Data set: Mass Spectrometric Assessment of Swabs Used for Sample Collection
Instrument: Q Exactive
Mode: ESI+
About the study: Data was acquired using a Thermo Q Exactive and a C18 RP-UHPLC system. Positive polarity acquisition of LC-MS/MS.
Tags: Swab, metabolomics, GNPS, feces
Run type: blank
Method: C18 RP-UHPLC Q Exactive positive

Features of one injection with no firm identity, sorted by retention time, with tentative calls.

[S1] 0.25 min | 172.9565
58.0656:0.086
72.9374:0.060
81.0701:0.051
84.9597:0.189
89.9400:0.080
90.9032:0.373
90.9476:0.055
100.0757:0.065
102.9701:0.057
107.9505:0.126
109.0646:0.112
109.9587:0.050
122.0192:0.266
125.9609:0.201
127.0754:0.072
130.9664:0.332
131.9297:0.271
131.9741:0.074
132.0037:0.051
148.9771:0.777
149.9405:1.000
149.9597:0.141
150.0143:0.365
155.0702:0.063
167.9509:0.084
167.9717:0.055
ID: Likely inorganic or metal-containing ion. Confidence 0.80.

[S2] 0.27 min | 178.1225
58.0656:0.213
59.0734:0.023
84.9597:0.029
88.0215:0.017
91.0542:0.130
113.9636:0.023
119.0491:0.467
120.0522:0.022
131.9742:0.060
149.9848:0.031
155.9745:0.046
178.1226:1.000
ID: Mass differences fit C3H9N to 119.0491. Ion formula C11H16NO+; adduct and structure open. A better scan would help confirm this. Confidence 0.98.
Candidates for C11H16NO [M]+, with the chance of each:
- (2-formylphenyl)methyl-trimethylazanium, C[N+](C)(C)Cc1ccccc1C=O, p=0.30
- (3-formylphenyl)methyl-trimethylazanium, C[N+](C)(C)Cc1cccc(C=O)c1, p=0.25
- trimethyl(phenacyl)azanium, C[N+](C)(C)CC(=O)c1ccccc1, p=0.09
- (4-formylphenyl)methyl-trimethylazanium, C[N+](C)(C)Cc1ccc(C=O)cc1, p=0.07
- other, p=0.29

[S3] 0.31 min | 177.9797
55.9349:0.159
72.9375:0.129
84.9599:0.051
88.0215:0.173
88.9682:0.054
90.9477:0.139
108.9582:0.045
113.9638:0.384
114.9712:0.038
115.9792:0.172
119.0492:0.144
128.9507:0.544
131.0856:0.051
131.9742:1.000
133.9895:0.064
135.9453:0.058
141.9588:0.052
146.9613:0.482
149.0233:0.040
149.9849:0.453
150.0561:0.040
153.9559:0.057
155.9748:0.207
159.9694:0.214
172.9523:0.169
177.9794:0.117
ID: Likely inorganic or metal-containing ion. Confidence 0.80.

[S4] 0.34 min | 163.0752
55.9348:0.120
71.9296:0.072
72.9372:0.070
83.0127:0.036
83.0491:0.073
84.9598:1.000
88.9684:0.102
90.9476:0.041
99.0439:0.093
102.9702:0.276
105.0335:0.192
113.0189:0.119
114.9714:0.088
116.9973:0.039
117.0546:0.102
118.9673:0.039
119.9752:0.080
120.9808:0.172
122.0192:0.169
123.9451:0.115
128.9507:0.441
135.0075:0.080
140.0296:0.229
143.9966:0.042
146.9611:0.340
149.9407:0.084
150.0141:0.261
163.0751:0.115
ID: Fragment formulas: 105.0335 C7H5O+, 99.0439 C5H7O2+. Ion formula probably C10H11O2+. Some main peaks are unassigned, so the spectrum may be mixed.

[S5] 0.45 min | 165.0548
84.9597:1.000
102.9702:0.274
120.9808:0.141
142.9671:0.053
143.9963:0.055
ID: Probably not a sample metabolite as such: calcium adduct ion, CaC3H13N2O3+. Confidence 0.56.

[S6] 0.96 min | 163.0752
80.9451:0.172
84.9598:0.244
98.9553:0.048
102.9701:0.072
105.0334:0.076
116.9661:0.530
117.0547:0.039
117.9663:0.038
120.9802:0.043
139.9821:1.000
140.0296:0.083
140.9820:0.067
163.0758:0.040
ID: Ion formula C10H11O2+; adduct and structure open. Some main peaks are unassigned, so the spectrum may be mixed.

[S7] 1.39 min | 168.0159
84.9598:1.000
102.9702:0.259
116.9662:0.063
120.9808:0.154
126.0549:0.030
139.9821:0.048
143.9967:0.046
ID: Likely inorganic or metal-containing ion. Confidence 0.80.

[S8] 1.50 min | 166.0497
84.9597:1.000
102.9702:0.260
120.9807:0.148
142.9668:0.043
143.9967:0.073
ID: Probably not a sample metabolite as such: calcium adduct ion, CaC2H12N3O3+. Confidence 0.59.
